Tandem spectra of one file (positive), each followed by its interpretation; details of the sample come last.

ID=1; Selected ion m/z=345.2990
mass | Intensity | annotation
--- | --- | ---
327.2909 | 100.0 | C20H39O3+ (H2O lost)
345.3009 | 34.9 | C20H41O4+ precursor
253.2529 | 23.2 | C17H33O+ (C3H8O3 lost)
328.0804 | 15.5 | 
271.2628 | 6.8 | C17H35O2+ (C3H6O2 lost)
-> Ion C20H41O4+, likely [M+H]+ of C20H40O4; structure open. This scan alone may not settle the call. (p = 0.84). Elutes at 192 s.

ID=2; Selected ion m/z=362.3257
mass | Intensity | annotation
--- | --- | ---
327.2900 | 100.0 | C20H39O3+ (H2O + NH3 lost)
345.2993 | 67.9 | C20H41O4+ (NH3 lost)
253.2530 | 20.6 | C17H33O+
362.3284 | 16.9 | C20H44NO4+ precursor
271.2641 | 5.6 | C17H35O2+ (C3H9NO2 lost)
-> Probably MG 17:0, C20H40O4, as [M+NH4]+. (p = 0.83). Elutes at 193 s.

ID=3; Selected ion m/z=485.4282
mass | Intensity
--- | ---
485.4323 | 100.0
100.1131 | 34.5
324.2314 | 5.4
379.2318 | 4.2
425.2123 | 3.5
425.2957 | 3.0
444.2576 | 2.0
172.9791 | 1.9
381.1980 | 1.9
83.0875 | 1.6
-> By mass alone: 100.1131 C6H14N+. Tentative formulas, best first: C28H57N2O4+ (score 0.19, explains 35%). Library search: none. Elutes at 197 s.

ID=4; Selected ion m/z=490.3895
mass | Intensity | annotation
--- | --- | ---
490.3898 | 100.0 | C30H52NO4+ precursor
100.1124 | 23.3 | C6H14N+
83.0869 | 7.6 | 
408.3198 | 3.2 | 
55.0590 | 1.2 | 
-> Ion C30H52NO4+, likely [M+H]+ of C30H51NO4; structure open. This scan alone may not settle the call. (p = 0.77). Elutes at 198 s.

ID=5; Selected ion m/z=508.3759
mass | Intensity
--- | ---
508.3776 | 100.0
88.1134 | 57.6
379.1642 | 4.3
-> Tentative composition C28H55KNO4+. Another ion of the same compound would help confirm this. Elutes at 199 s.

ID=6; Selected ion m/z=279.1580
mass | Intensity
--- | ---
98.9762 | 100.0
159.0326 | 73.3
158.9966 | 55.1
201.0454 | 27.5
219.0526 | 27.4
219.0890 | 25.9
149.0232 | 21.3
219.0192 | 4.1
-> Reads as calcium adduct ion (CaC10H27N2O4+). (p = 0.73). Elutes at 203 s.

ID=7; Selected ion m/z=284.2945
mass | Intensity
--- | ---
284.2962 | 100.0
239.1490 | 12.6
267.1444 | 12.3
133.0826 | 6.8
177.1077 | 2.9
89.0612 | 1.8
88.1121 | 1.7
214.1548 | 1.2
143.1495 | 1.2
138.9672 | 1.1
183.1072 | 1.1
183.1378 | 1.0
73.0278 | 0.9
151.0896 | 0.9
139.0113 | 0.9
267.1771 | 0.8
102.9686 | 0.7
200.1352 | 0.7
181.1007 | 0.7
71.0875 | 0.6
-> Tentative composition C18H38NO+. Elutes at 205 s.

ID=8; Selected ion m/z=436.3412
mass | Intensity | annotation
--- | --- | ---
436.3401 | 100.0 | C26H46NO4+ precursor
391.2825 | 43.3 | C24H39O4+ (C2H7N lost)
149.0225 | 23.2 | C8H5O3+
279.1531 | 8.8 | 
167.0354 | 7.7 | 
261.1474 | 3.4 | 
419.3215 | 3.3 | 
353.2017 | 3.0 | 
213.9288 | 2.9 | 
271.9731 | 2.6 | 
272.0159 | 2.6 | 
-> Tentatively Diisononyl phthalate, CC(C)CCCCCCOC(=O)c1ccccc1C(=O)OCCCCCCC(C)C or a related isomer (C26H42O4, [M+NH4]+). This scan alone may not settle the call. (p = 0.52). Elutes at 206 s.
Chance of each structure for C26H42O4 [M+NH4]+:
Diisononyl phthalate, CC(C)CCCCCCOC(=O)c1ccccc1C(=O)OCCCCCCC(C)C 37%
Dinonyl phthalate, CCCCCCCCCOC(=O)c1ccccc1C(=O)OCCCCCCCCC 6%
Di(2,6-dimethyl-4-heptyl) phthalate, CC(C)CC(CC(C)C)OC(=O)c1ccccc1C(=O)OC(CC(C)C)CC(C)C 4%
Octyl decyl phthalate, CCCCCCCCCCOC(=O)c1ccccc1C(=O)OCCCCCCCC 4%
2-octadecoxycarbonylbenzoic acid, CCCCCCCCCCCCCCCCCCOC(=O)c1ccccc1C(=O)O 3%
something else 46%

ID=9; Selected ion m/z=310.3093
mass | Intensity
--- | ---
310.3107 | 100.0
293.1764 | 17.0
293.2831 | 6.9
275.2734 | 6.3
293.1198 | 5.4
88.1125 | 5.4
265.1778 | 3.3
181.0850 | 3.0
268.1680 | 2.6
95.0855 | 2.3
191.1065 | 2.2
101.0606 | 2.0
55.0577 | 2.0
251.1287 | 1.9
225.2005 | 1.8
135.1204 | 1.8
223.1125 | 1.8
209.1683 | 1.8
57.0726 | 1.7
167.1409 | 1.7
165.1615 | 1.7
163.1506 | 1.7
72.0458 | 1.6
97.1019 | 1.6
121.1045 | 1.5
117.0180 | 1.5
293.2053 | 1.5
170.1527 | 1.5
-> Tentative composition C20H40NO+. Elutes at 211 s.

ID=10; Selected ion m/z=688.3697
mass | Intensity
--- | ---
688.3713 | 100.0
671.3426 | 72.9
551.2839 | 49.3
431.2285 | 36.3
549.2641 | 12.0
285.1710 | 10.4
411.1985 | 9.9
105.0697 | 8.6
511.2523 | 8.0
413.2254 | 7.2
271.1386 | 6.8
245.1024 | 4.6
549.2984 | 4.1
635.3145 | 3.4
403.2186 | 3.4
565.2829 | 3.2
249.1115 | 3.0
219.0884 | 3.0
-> Mass differences fit NH3 to 671.3426. By mass alone: 105.0697 C8H9+. Tentative formulas, best first: C41H49F3N3O3+ (score 0.09, explains 100%). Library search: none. Elutes at 218 s.

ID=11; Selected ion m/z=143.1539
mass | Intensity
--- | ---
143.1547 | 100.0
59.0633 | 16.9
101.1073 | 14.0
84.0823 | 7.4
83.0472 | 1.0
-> Ion C8H19N2+, likely [M+H]+ of C8H18N2; structure open. Elutes at 218 s.

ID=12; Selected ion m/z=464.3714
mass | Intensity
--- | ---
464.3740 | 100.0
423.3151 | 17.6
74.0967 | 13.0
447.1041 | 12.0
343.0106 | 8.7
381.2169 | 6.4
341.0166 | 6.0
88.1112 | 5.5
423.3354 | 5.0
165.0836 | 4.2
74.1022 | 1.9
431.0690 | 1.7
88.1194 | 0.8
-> Tentative composition C28H50NO4+. This scan alone may not settle the call. Elutes at 225 s.

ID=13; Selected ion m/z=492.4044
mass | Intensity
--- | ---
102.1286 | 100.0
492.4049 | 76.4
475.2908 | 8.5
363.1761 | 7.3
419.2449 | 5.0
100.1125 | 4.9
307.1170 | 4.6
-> Tentative formulas, best first: C30H54NO4+ (score 0.50, explains 42%). Top candidate: [M+H]+ of C30H53NO4. Assuming C30H54NO4+: fragment formulas: 102.1286 C6H16N+, 100.1125 C6H14N+. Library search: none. Elutes at 225 s.

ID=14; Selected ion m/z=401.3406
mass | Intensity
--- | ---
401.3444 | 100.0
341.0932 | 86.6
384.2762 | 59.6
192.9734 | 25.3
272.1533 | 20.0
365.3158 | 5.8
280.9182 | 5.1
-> Tentative composition C27H45O2+. This scan alone may not settle the call. Elutes at 226 s.

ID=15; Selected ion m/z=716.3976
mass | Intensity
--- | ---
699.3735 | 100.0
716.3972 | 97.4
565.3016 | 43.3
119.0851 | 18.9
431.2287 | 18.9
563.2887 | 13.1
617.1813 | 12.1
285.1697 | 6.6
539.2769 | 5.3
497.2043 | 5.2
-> Mass differences fit NH3 to 699.3735. By mass alone: 119.0851 C9H11+. Tentative formulas, best first: C39H58NO11+ (score 0.41, explains 79%); C37H59NNaO11+ (score 0.26, explains 85%). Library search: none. Elutes at 251 s.

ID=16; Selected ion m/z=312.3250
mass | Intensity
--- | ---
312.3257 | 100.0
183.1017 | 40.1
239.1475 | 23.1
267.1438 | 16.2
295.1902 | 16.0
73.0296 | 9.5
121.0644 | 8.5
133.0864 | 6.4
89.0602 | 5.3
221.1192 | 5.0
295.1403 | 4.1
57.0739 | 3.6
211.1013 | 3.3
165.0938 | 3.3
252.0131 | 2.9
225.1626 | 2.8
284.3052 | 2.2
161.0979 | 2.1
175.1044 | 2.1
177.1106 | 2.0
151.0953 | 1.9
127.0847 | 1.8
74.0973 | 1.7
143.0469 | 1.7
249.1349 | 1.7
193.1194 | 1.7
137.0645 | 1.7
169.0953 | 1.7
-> Tentative composition C20H42NO+. This spectrum alone may not be enough to confirm it. Elutes at 255 s.

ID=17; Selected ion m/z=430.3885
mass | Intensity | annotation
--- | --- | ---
430.3893 | 100.0 | C25H52NO4+ precursor
174.1491 | 10.6 | C9H20NO2+
297.2780 | 9.6 | C19H37O2+
102.1281 | 6.5 | C6H16N+
413.3630 | 3.4 | C25H49O4+ (NH3 lost)
88.1121 | 3.3 | C5H14N+
395.3454 | 2.4 | 
156.1381 | 2.1 | C9H18NO+
413.2326 | 2.0 | 
413.2874 | 2.0 | 
412.3719 | 1.7 | 
100.1128 | 1.4 | C6H14N+
413.2049 | 1.3 | 
98.0994 | 1.2 | 
272.1590 | 1.0 | 
227.0724 | 0.9 | 
273.1541 | 0.9 | 
239.2403 | 0.8 | 
265.9372 | 0.7 | 
345.1600 | 0.7 | 
310.1656 | 0.6 | 
177.1076 | 0.6 | 
413.3240 | 0.5 | 
143.0681 | 0.5 | 
-> Tentative composition C25H52NO4+. This scan alone may not settle the call. (p = 0.74). Elutes at 256 s.

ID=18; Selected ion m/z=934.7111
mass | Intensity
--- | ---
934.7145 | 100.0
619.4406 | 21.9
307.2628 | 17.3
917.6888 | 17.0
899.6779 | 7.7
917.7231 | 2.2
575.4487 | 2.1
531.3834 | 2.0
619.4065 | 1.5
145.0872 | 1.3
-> Mass differences fit NH3 to 917.6888, H2O + NH3 to 899.6779. Formula: undetermined. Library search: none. Elutes at 259 s.

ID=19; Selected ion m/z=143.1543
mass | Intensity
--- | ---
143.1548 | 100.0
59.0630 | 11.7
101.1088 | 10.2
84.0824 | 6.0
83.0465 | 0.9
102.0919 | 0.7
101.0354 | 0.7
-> Tentative composition C8H19N2+. This spectrum alone may not be enough to confirm it. Elutes at 260 s.

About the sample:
Method: QTOF positive mode
Run type: pooled QC
Title: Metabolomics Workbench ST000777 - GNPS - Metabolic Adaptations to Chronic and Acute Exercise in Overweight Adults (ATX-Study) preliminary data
